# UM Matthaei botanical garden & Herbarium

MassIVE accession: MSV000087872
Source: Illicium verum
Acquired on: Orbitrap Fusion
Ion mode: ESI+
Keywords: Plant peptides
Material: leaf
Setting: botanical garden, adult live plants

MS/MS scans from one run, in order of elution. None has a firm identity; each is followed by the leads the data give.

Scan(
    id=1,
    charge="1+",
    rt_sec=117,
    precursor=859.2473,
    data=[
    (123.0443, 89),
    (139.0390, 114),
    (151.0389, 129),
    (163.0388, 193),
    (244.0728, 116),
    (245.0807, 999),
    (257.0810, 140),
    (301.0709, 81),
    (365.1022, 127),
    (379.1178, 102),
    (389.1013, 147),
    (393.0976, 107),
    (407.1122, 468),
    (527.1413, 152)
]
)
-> Ion formula probably C44H43O18+.

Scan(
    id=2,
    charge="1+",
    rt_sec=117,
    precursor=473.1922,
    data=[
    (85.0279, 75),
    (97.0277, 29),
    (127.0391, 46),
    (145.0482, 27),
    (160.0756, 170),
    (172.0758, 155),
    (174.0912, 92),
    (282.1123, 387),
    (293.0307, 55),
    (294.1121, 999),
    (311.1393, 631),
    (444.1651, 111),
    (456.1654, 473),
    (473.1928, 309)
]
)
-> Mass differences fit NH3 to 456.1654, C6H10O5 to 311.1393. Ion formula probably C24H29N2O8+.

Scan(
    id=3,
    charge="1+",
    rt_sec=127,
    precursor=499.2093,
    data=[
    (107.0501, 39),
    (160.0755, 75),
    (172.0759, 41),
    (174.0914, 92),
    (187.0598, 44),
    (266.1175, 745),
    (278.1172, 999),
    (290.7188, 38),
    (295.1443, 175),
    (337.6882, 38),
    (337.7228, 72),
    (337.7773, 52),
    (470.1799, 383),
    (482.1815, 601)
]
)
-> Mass differences fit NH3 to 482.1815. Candidate ion formulas, none certain: C26H31N2O8+ (score 0.25, explains 74%); C21H36N2NaO8S+ (score 0.17, explains 79%).

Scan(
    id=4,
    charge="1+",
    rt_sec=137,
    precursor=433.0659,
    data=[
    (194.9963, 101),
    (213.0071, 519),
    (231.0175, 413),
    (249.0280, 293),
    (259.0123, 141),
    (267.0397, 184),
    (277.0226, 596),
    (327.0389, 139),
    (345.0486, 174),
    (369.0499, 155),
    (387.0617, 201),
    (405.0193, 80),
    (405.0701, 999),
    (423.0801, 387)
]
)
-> Likely metal adduct ion.

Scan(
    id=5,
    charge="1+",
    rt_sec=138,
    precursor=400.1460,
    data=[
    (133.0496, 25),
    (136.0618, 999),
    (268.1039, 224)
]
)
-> Mass differences fit C5H8O4 to 268.1039. [M+H]+ of C15H21N5O8; a weak lead is Nc1ncnc2c1ncn2C1OC(COC2OC(CO)C(O)C2O)C(O)C1O or something close to it. Class: Purine nucleosides.
Candidates for C15H21N5O8 [M+H]+, with the chance of each: Nc1ncnc2c1ncn2C1OC(COC2OC(CO)C(O)C2O)C(O)C1O 34% | Nc1ncnc2c1ncn2C1OC(CO)C(OC2OC(CO)C(O)C2O)C1O 18% | Nc1ncnc2c1ncn2C1OC(CO)C(O)C1OC1OC(CO)C(O)C1O 11% | Nc1ncnc2c1ncn2C1OC(COC2OCC(O)C(O)C2O)C(O)C1O 4% | OCC1OC(Nc2ncnc3c2ncn3C2OC(CO)C(O)C2O)C(O)C1O 4% | something else 29%

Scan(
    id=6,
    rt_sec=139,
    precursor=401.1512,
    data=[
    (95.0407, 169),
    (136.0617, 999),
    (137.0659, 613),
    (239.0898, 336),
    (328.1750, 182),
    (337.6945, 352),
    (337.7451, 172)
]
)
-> Ion formula probably C15H22N5O8+. The selected precursor is its M+1 isotope peak.

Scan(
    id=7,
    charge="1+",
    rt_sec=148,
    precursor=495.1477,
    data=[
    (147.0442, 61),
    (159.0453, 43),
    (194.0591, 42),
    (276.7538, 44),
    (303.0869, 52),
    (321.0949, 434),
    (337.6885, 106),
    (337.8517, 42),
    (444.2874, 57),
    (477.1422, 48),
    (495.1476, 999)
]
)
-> Ion formula probably C21H28NaO12+.

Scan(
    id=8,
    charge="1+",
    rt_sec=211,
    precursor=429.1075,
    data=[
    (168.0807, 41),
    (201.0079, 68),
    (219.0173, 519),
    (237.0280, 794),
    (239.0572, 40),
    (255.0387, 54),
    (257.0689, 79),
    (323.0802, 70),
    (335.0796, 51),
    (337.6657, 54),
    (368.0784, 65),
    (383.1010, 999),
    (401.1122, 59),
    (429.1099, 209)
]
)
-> Mass differences fit CH2O2 to 383.1010. Candidate ion formulas, none certain: C16H21N4O8S+ (score 0.17, explains 76%).

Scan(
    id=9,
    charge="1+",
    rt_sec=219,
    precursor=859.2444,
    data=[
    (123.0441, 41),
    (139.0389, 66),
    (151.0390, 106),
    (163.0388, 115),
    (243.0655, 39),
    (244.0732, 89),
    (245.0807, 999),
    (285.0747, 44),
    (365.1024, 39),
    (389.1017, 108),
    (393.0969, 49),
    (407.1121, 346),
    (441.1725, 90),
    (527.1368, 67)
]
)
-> Ion formula probably C44H43O18+.

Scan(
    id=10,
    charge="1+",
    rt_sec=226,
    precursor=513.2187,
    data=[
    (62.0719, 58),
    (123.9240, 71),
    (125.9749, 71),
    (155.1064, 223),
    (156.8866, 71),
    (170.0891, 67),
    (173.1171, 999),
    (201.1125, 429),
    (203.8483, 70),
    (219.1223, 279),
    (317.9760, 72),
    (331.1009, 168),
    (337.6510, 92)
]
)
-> Ion formula probably C21H37O14+.

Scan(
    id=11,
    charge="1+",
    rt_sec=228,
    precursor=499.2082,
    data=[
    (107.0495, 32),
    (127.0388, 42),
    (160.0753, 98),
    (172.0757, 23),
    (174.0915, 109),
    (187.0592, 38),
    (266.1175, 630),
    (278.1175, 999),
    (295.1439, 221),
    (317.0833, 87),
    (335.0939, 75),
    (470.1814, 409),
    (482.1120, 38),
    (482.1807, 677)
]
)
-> Mass differences fit NH3 to 482.1807. Candidate ion formulas, none certain: C26H31N2O8+ (score 0.80, explains 88%). Top candidate: [M+NH4]+ of C26H27NO8.

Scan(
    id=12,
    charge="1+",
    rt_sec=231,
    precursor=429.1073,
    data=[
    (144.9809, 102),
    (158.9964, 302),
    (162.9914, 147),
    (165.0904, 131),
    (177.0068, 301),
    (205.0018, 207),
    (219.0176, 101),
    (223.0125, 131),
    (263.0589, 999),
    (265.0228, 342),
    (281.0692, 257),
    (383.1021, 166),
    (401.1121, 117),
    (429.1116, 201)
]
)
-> Mass differences fit CO to 401.1121, CH2O2 to 383.1021. Candidate ion formulas, none certain: C16H21N4O8S+ (score 0.17, explains 92%); C18H22ClN2O8+ (score 0.09, explains 92%).

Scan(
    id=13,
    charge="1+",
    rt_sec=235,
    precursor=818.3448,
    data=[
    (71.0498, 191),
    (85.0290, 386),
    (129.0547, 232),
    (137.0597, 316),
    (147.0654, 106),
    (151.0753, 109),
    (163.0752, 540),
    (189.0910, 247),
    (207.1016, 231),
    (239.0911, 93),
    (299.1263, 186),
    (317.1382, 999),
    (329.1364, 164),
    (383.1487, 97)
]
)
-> Ion formula probably C37H56NO19+.

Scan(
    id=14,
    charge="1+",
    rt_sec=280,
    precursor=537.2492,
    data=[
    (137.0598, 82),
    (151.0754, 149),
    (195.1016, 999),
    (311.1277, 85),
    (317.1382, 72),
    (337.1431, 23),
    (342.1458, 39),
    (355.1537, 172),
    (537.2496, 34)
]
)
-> Candidate ion formulas, none certain: C31H37O8+ (score 0.32, explains 97%).

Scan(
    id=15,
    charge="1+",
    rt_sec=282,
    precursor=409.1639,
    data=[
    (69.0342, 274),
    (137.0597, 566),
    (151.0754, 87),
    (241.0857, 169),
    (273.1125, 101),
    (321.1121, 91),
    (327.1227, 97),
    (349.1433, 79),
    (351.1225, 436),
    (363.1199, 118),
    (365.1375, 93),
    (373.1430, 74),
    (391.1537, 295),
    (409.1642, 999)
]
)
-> Mass differences fit H2O to 391.1537, 2 H2O to 373.1430, C2H4O2 to 349.1433. Likely formula C24H24O6 ([M+H]+, ion C24H25O6+).

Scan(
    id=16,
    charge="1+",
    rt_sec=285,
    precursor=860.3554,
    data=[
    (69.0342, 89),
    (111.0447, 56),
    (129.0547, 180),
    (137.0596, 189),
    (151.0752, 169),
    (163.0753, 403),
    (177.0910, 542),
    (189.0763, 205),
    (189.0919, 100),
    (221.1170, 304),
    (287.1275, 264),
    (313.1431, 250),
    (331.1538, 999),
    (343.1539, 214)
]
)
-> By mass alone: 111.0447 C6H7O2+, 69.0342 C4H5O+.

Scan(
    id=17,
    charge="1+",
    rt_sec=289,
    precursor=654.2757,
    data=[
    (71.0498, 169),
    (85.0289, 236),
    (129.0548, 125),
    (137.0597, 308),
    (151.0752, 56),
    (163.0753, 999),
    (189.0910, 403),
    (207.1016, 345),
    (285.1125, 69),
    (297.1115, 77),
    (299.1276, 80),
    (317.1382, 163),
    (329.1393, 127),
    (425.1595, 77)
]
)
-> Likely formula C31H40O14 ([M+NH4]+, ion C31H44NO14+).

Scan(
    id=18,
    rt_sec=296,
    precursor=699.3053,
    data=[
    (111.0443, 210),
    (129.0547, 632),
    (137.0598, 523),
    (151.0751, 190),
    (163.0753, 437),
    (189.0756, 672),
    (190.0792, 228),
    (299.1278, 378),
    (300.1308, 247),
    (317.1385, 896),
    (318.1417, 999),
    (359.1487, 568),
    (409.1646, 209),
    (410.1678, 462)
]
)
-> The ion is C33H48NO15+. The selected precursor is its M+1 isotope peak.

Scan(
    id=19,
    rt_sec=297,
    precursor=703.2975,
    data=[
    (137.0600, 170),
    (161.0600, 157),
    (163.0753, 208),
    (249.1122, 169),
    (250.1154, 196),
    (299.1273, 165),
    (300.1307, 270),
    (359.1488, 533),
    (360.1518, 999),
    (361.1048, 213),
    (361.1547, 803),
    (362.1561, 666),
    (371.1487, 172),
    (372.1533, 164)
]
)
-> Ion formula probably C36H47O14+. This ion alone may not settle the call.

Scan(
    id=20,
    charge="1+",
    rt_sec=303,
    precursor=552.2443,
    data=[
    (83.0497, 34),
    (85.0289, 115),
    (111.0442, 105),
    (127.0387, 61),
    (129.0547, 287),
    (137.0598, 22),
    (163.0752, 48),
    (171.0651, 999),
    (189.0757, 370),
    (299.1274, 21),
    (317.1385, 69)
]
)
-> Likely formula C27H34O11 ([M+NH4]+, ion C27H38NO11+).

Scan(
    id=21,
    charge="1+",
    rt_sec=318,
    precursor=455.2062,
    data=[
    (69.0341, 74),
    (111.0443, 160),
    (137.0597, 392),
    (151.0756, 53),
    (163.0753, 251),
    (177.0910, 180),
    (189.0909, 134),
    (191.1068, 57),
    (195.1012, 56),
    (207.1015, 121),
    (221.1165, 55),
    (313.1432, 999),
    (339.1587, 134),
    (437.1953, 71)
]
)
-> Ion formula probably C26H31O7+.

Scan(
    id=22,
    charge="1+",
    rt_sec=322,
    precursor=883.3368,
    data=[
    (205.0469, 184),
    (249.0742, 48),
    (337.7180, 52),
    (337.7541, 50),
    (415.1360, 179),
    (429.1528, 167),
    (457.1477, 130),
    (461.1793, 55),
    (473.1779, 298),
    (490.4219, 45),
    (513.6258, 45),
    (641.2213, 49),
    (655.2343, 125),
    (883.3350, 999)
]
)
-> Ion formula probably C40H60KO19+. This ion alone may not settle the call.

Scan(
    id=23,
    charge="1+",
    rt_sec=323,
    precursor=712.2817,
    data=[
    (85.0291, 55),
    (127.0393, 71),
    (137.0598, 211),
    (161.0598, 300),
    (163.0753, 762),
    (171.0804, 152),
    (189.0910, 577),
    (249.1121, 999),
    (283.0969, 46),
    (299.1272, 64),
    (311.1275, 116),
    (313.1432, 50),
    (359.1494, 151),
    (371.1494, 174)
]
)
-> Likely formula C33H42O16 ([M+NH4]+, ion C33H46NO16+).

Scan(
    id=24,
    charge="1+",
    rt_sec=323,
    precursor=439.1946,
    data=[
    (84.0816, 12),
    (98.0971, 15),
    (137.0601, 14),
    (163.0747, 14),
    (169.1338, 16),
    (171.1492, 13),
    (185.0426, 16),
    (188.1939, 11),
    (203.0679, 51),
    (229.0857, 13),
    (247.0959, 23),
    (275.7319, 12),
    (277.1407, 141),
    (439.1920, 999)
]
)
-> Mass differences fit C6H10O5 to 277.1407. Likely formula C20H32O9 ([M+Na]+, ion C20H32NaO9+). This scan alone may not settle the call.

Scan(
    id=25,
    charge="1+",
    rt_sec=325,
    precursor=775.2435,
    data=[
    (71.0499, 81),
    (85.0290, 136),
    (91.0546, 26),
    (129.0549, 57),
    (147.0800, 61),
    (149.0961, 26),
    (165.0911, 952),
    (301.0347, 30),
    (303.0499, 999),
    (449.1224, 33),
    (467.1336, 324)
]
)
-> By mass alone: 85.0290 C4H5O2+, 71.0499 C4H7O+.

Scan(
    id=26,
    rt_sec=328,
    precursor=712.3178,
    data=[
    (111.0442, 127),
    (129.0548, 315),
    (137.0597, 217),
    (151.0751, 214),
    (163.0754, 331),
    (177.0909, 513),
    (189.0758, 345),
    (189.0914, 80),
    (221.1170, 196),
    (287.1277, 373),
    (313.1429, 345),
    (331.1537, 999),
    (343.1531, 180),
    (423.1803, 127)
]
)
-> Candidate ion formulas, none certain: C34H50NO15+ (score 0.22, explains 96%).

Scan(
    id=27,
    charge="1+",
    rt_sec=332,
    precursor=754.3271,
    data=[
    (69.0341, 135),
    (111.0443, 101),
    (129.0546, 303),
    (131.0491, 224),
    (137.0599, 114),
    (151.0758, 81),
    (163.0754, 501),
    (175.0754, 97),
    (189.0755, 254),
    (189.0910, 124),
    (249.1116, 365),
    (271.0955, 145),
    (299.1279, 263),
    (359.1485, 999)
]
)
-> Ion formula probably C36H52NO16+.

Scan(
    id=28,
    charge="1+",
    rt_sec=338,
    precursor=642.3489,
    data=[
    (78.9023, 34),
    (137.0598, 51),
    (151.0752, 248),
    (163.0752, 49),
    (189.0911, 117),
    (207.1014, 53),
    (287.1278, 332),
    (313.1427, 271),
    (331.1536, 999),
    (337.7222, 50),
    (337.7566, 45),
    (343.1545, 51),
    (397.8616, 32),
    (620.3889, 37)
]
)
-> Candidate ion formulas, none certain: C32H52NO12+ (score 0.19, explains 77%).

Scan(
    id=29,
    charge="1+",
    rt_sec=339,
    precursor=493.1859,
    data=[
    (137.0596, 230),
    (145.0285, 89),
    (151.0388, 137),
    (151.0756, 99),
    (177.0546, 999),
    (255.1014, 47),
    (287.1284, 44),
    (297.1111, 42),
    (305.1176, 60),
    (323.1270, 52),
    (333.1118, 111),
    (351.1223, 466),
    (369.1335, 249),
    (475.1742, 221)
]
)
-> Mass differences fit H2O to 475.1742. Ion formula probably C28H29O8+.
